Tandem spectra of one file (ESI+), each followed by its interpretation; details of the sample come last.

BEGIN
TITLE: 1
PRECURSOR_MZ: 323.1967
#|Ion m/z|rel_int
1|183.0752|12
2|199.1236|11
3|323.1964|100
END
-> Tentative composition C20H28NaO2+. This ion alone may not settle the call. RT 420 s.

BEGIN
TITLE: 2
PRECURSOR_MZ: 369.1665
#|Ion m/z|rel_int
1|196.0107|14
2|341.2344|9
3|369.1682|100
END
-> The ion is C20H26NaO5+. This ion alone may not settle the call. RT 258 s.

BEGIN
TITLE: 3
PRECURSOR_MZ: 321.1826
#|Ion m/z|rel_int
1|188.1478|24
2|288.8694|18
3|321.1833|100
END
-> Tentative composition C20H26NaO2+. This ion alone may not settle the call. RT 415 s.

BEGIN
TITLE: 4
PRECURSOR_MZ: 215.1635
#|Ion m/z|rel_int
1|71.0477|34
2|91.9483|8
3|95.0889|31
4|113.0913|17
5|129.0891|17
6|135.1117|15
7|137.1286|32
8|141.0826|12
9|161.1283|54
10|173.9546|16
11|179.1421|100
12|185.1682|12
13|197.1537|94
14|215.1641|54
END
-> C12H23O3+; most likely C12H22O3 as [M+H]+. No structure assigned. RT 245 s.

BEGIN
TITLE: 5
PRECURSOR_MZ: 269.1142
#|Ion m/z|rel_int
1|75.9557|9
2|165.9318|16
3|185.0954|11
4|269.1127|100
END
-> Tentative composition C15H18NaO3+. RT 319 s.

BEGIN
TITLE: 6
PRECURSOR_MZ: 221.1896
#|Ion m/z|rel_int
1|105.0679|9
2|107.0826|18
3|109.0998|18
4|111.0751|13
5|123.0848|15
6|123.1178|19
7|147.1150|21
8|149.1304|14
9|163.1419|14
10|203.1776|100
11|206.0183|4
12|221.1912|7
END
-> Tentative composition C15H25O+. This ion alone may not settle the call. RT 278 s.

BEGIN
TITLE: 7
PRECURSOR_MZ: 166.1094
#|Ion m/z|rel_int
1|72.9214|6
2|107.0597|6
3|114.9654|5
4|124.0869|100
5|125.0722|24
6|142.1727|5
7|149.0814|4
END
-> Not annotated. RT 535 s.

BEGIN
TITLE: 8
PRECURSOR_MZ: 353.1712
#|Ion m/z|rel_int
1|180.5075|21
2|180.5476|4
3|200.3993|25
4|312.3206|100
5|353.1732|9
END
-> The ion is C20H26NaO4+. This ion alone may not settle the call. Some main peaks are unassigned, so the spectrum may be mixed. RT 497 s.

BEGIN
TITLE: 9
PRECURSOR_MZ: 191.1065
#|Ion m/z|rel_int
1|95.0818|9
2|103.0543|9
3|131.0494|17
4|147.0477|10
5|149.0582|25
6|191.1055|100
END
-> The ion is C12H15O2+. This scan alone may not settle the call. RT 394 s.

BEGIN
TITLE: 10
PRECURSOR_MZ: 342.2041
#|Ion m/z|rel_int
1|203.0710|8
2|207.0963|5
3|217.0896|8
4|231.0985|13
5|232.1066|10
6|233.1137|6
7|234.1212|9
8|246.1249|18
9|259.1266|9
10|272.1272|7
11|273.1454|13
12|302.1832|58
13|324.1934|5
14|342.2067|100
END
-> Tentative composition C21H28NO3+. May be an in-source fragment. RT 281 s.

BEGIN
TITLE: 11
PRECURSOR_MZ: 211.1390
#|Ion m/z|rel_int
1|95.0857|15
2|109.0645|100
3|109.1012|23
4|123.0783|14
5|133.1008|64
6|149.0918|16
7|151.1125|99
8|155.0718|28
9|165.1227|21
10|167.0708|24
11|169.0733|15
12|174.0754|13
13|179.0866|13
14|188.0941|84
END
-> Small ions: 165.1227 C6H17N2O3+. RT 226 s.

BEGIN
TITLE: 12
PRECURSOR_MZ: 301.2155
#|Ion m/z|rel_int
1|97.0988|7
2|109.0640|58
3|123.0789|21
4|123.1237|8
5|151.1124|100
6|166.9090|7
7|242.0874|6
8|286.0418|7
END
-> The ion is C20H29O2+. This scan alone may not settle the call. RT 225 s.
Annotated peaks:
- 109.0640 C7H9O+
- 151.1124 C10H15O+

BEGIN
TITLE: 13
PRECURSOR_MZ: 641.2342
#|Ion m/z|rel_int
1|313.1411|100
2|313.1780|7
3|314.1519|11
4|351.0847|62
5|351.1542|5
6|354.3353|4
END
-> Ranked ion formulas (unconfirmed): C35H38NaO10+ (89% of fragment height). RT 311 s.

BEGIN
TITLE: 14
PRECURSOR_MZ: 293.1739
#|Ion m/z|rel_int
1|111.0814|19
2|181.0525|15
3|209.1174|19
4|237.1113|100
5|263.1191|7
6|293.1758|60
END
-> Tentative composition C17H25O4+. RT 362 s.
Annotated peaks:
- 111.0814 C7H11O+
- 209.1174 C12H17O3+
- 237.1113 C13H17O4+
- 293.1758 C17H25O4+ (precursor)

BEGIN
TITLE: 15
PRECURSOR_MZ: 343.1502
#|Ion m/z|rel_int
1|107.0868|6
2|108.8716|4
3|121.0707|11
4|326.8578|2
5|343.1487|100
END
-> Tentative composition C18H24NaO5+. This ion alone may not settle the call. RT 316 s.

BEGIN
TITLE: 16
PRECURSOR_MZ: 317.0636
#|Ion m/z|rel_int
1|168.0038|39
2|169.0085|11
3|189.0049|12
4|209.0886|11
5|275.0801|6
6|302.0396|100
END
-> Tentative composition C16H13O7+. This scan alone may not settle the call. RT 214 s.
Annotated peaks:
- 302.0396 C15H10O7+•

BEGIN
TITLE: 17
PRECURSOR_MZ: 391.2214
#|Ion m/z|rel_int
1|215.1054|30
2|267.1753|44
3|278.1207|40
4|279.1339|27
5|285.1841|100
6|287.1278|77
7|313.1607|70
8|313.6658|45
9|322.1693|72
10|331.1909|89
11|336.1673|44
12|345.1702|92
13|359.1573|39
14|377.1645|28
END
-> Ranked ion formulas (unconfirmed): C21H31N2O5+ (68% of fragment height). RT 334 s.

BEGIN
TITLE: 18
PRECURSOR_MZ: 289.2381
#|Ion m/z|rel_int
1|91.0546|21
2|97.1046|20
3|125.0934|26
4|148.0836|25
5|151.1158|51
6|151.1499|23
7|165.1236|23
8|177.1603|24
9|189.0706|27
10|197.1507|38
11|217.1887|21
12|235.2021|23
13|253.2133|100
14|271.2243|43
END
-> C16H33O4+; most likely C16H32O4 as [M+H]+. No structure assigned. Some main peaks are unassigned, so the spectrum may be mixed. RT 252 s.

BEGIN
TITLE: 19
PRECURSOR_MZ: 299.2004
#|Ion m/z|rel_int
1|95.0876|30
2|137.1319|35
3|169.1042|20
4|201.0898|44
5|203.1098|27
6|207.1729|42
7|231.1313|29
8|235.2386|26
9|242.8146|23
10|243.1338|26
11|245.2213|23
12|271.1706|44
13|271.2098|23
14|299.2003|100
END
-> Tentative composition C20H27O2+. RT 392 s.

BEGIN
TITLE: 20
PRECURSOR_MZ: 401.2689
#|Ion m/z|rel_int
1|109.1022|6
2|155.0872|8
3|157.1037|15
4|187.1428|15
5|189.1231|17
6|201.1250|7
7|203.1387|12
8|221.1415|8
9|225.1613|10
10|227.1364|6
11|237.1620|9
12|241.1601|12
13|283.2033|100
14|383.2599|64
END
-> Tentative composition C25H37O4+. This scan alone may not settle the call. RT 371 s.
Annotated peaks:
- 109.1022 C8H13+
- 237.1620 C18H21+
- 241.1601 C17H21O+
- 283.2033 C20H27O+
- 383.2599 C25H35O3+

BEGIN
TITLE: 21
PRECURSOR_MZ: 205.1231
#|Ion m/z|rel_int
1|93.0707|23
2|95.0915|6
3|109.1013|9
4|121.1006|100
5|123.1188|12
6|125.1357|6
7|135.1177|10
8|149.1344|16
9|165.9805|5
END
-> Tentative composition C13H17O2+. This scan alone may not settle the call. RT 377 s.
Annotated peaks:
- 93.0707 C7H9+
- 109.1013 C8H13+
- 121.1006 C9H13+
- 135.1177 C10H15+

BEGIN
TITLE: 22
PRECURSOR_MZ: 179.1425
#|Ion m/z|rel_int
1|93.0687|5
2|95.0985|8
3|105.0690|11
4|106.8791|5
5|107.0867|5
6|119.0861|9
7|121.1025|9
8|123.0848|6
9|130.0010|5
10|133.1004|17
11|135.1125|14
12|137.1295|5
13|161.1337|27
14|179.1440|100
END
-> The ion is C12H19O+. This scan alone may not settle the call. RT 245 s.

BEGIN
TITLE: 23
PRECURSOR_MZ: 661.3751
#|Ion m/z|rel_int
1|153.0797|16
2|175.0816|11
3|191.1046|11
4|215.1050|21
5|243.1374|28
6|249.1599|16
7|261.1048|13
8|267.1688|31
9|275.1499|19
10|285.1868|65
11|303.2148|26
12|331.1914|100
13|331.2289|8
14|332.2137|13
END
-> Tentative composition C40H53O8+. RT 328 s.
Annotated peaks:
- 215.1050 C14H15O2+
- 243.1374 C16H19O2+
- 275.1499 C13H23O6+
- 285.1868 C19H25O2+
- 303.2148 C16H31O5+
- 331.1914 C20H27O4+
- 331.2289 C21H31O3+
- 332.2137 C24H28O+•

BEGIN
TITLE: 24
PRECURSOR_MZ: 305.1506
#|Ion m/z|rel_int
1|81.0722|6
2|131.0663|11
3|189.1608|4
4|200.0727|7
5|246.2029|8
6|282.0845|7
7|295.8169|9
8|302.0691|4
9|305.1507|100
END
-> The ion is C19H22NaO2+. This ion alone may not settle the call. RT 392 s.

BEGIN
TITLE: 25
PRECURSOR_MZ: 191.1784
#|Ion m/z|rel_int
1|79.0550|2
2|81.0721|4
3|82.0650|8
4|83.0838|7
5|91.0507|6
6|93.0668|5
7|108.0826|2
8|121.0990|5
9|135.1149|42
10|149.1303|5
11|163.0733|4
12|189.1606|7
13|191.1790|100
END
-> Tentative composition C14H23+. RT 429 s.

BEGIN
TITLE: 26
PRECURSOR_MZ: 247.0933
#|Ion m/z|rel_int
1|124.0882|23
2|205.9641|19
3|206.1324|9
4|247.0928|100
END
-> Tentative composition C12H16NaO4+. RT 190 s.

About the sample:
Source: Rosmarinus officinalis
Instrument: Maxis II qTOF
Sample: material: leaf; setting: plant zone 1; method: Maxis II qTOF
Dataset: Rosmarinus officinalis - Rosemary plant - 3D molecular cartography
